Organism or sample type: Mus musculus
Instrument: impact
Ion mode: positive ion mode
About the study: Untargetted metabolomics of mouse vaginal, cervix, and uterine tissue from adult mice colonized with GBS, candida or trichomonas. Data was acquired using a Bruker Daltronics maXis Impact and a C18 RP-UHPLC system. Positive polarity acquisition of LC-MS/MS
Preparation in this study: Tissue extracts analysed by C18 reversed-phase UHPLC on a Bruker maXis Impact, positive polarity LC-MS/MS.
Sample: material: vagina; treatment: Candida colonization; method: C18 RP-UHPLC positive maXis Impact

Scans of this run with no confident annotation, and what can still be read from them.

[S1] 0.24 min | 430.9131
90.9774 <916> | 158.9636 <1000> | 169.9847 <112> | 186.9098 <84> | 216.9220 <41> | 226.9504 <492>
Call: Reads as inorganic or metal-containing ion. (p = 0.80)

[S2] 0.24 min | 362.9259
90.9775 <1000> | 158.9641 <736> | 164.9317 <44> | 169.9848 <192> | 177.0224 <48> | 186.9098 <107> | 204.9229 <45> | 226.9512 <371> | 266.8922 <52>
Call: Reads as inorganic or metal-containing ion. (p = 0.80)

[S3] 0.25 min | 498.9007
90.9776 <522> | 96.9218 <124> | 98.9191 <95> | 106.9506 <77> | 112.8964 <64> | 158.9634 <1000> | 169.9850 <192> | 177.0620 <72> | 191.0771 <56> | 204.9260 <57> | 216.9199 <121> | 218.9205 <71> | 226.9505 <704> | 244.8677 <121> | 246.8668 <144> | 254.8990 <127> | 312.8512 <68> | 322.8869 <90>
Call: Reads as inorganic or metal-containing ion. (p = 0.80)

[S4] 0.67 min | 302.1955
81.0730 <89> | 84.0818 <107> (C5H10N+) | 95.0854 <58> (C7H11+) | 102.0913 <1000> (C5H12NO+) | 123.1173 <607> (C9H15+) | 128.1053 <76> | 248.9378 <49> | 263.9023 <67> | 302.1958 <241> (C15H28NO5+ precursor)
Call: [M+H]+ of C15H27NO5; best candidate, uncertain: CC1(C)CC(OC(=O)CCC(=O)O)CC(C)(C)N1CCO. (p = 0.64).
Ranked candidates for C15H27NO5 [M+H]+: 0.64 CC1(C)CC(OC(=O)CCC(=O)O)CC(C)(C)N1CCO; 0.05 CC1(C)CC(O)CC(C)(C)N1CCOC(=O)CCC(=O)O; 0.04 CCON1C(C)(C)CC(OC(=O)CCC(=O)O)CC1(C)C; 0.03 CC(O)N1C(C)(C)CC(OC(=O)CCC(=O)O)CC1(C)C; 0.24 not listed

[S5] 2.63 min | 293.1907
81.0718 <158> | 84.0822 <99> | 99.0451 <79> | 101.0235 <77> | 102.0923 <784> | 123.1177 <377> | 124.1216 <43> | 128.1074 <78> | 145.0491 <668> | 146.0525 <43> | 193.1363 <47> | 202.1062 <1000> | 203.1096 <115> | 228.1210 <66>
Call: Fragments with one fitting formula: 128.1074 C7H14NO+, 123.1177 C9H15+, 102.0923 C5H12NO+. No confident formula. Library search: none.

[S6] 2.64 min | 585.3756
102.0915 <390> (C5H12NO+) | 103.0954 <42> | 123.1165 <133> (C9H15+) | 202.1064 <498> (C9H16NO4+) | 284.1837 <70> | 302.1970 <95> (C15H28NO5+) | 385.2746 <67> | 402.2149 <109> (C19H32NO8+) | 558.0168 <243> | 585.3764 <1000> (C30H53N2O9+ precursor)
Call: C30H53N2O9+; most likely C30H52N2O9 as [M+H]+. No structure assigned. (p = 0.72)

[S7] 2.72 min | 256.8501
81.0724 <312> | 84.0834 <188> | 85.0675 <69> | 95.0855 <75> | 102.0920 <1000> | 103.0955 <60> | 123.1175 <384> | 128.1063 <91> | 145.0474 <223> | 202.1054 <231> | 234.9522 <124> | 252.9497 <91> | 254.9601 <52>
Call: No confident formula. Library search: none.

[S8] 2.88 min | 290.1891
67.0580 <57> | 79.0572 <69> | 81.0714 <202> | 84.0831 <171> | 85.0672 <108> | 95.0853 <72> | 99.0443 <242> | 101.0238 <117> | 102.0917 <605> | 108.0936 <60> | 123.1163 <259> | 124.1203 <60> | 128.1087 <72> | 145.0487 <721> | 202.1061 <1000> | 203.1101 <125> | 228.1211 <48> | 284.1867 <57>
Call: Fragments with one fitting formula: 123.1163 C9H15+, 102.0917 C5H12NO+, 95.0853 C7H11+. No confident formula. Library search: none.

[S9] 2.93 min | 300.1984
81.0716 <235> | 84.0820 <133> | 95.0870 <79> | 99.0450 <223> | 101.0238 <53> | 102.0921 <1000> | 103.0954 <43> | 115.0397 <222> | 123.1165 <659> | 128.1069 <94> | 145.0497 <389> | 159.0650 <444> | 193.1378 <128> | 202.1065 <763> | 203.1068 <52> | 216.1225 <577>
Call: Likely magnesium adduct ion: MgC12H31NO4Na+. (p = 0.56)

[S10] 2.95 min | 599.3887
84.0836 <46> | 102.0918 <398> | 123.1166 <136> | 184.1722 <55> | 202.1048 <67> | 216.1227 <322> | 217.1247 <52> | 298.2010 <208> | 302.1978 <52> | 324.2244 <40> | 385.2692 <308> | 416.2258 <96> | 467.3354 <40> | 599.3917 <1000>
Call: Fragments with one fitting formula: 123.1166 C9H15+, 102.0918 C5H12NO+. Candidate ion formulas, none certain: C31H55N2O9+, score 0.15. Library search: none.

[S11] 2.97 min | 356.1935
164.1046 <47> (C8H15NNaO+) | 244.1150 <27> | 271.1417 <398> (C14H20N2NaO2+) | 272.1463 <46> | 356.1943 <1000> (C18H27N3NaO3+ precursor)
Call: C18H27N3NaO3+; most likely C18H27N3O3 as [M+Na]+. No structure assigned. Another ion of the same compound would help confirm this. (p = 0.85)

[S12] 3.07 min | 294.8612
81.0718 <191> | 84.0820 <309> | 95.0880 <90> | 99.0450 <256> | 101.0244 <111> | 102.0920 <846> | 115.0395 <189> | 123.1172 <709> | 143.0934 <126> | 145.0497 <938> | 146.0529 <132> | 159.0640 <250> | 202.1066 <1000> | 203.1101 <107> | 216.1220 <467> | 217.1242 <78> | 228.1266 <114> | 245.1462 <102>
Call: No confident formula. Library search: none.

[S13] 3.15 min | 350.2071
81.0720 <68> | 84.0821 <93> | 95.0880 <44> | 99.0448 <99> (C5H7O2+) | 102.0923 <147> (C5H12NO+) | 115.0376 <63> | 123.1173 <347> (C9H15+) | 143.0945 <138> | 145.0495 <463> (C6H9O4+) | 159.0655 <154> (C7H11O4+) | 202.1070 <1000> (C9H16NO4+) | 203.1110 <57> | 216.1222 <356> (C10H18NO4+) | 217.1276 <53> | 228.1219 <73> (C11H18NO4+) | 243.1451 <48>
Call: C18H28N3O4+; most likely C18H27N3O4 as [M+H]+. No structure assigned. This scan alone may not settle the call. (p = 0.74).
Ranked candidates for C18H27N3O4 [M+H]+: 0.06 Leu-Ala-Phe, CC(C)CC(N)C(=O)NC(C)C(=O)NC(Cc1ccccc1)C(=O)O; 0.06 Phe-Ala-Ile, CCC(C)C(NC(=O)C(C)NC(=O)C(N)Cc1ccccc1)C(=O)O; 0.04 Phe-Ile-Ala, CCC(C)C(NC(=O)C(N)Cc1ccccc1)C(=O)NC(C)C(=O)O; 0.04 Ala-Phe-Leu, CC(C)CC(NC(=O)C(Cc1ccccc1)NC(=O)C(C)N)C(=O)O; 0.04 Phe-Leu-Ala, CC(C)CC(NC(=O)C(N)Cc1ccccc1)C(=O)NC(C)C(=O)O; 0.76 not listed

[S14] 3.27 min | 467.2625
297.1542 <36> | 368.8850 <37> | 382.2098 <411> (C20H29N3NaO3+) | 383.2141 <94> | 467.2633 <1000> (C24H36N4NaO4+ precursor)
Call: Ion formula probably C24H36N4NaO4+. (p = 0.56).
Ranked candidates for C24H36N4O4 [M+Na]+: 0.07 CCCNC(=O)N(C)CC1Oc2ncc(C3=CCCC3)cc2C(=O)N(C(C)CO)CC1C; 0.04 CC(C)NC(=O)N1CCC(CC(=O)O)C(CCN2CC3CC(C2)c2cccc(=O)n2C3)C1; 0.89 not listed

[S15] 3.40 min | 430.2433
99.0454 <78> | 102.0926 <80> | 115.0394 <143> (C5H7O3+) | 123.1164 <192> (C9H15+) | 159.0646 <409> (C7H11O4+) | 216.1223 <1000> (C10H18NO4+) | 217.1249 <135> | 242.1387 <71> (C12H20NO4+) | 430.2435 <97> (C21H36NO8+ precursor)
Call: [M+H]+ of C21H35NO8, probably COC(=O)CCC(=O)OCCN1C(C)(C)CC(OC(=O)CCC(=O)OC)CC1(C)C. Likely class: Carboxylic acids and derivatives. (p = 0.78).
Ranked candidates for C21H35NO8 [M+H]+: 0.78 COC(=O)CCC(=O)OCCN1C(C)(C)CC(OC(=O)CCC(=O)OC)CC1(C)C; 0.22 not listed

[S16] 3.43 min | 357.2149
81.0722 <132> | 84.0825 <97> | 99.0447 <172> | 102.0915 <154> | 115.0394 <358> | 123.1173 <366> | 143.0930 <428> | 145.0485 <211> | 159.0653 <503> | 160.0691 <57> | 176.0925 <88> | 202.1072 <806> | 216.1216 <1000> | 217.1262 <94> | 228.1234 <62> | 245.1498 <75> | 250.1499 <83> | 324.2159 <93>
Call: Likely magnesium adduct ion: MgC17H34N2O2Cl+. (p = 0.51)

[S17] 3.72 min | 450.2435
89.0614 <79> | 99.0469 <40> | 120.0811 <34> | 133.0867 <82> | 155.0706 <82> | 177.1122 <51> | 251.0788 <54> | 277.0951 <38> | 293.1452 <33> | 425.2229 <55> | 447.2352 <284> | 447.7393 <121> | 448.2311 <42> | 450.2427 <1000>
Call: Fragments with one fitting formula: 155.0706 C8H11O3+, 133.0867 C6H13O3+, 120.0811 C8H10N+. Commonly read as 133.0867 (polyethylene glycol unit), though other structures fit. No confident formula. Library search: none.

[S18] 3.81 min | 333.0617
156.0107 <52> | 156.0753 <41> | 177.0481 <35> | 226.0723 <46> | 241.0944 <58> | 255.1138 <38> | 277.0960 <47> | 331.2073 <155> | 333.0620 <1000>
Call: The ion is C12H14N4NaO4S+. This scan alone may not settle the call.

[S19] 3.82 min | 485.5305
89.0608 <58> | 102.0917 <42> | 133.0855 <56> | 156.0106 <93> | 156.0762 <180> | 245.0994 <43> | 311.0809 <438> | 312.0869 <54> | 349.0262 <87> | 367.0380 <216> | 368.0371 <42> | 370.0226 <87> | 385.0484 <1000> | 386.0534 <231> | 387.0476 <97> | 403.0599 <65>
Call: Reads as inorganic or metal-containing ion. This scan alone may not settle the call. (p = 0.54)

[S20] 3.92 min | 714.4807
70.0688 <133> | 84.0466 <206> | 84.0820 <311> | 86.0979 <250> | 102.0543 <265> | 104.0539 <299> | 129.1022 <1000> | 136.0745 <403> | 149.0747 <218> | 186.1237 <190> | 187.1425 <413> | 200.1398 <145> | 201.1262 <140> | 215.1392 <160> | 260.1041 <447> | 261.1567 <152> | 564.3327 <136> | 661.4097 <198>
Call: Fragments with one fitting formula: 102.0543 C4H8NO2+. No confident formula. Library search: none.

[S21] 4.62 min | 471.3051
84.0812 <42> (C5H10N+) | 102.0921 <1000> (C5H12NO+) | 103.0966 <60> | 123.1171 <241> (C9H15+) | 184.1667 <49> | 424.3058 <69> | 471.3082 <483> (C24H43N2O7+ precursor)
Call: C24H43N2O7+; most likely C24H42N2O7 as [M+H]+. No structure assigned. (p = 0.80)

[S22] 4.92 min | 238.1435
108.0822 <47> | 109.0652 <55> (C7H9O+) | 117.0674 <49> | 119.0860 <83> (C9H11+) | 136.1117 <342> (C9H14N+) | 148.0742 <244> | 149.0798 <41> | 178.1232 <1000> (C11H16NO+) | 179.1251 <63> | 238.1419 <109> (C13H20NO3+ precursor)
Call: C13H20NO3+; most likely C13H19NO3 as [M+H]+. No structure assigned. (p = 0.89)

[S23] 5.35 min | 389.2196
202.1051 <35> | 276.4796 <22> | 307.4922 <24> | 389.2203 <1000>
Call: Ion formula probably C23H30N2NaO2+. This scan alone may not settle the call.

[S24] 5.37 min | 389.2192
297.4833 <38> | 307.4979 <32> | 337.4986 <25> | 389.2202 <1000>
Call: Ion formula probably C21H25N8+. This scan alone may not settle the call.

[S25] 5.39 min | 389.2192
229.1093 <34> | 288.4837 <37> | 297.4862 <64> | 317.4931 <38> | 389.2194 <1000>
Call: Ion formula probably C23H30N2NaO2+. This scan alone may not settle the call.
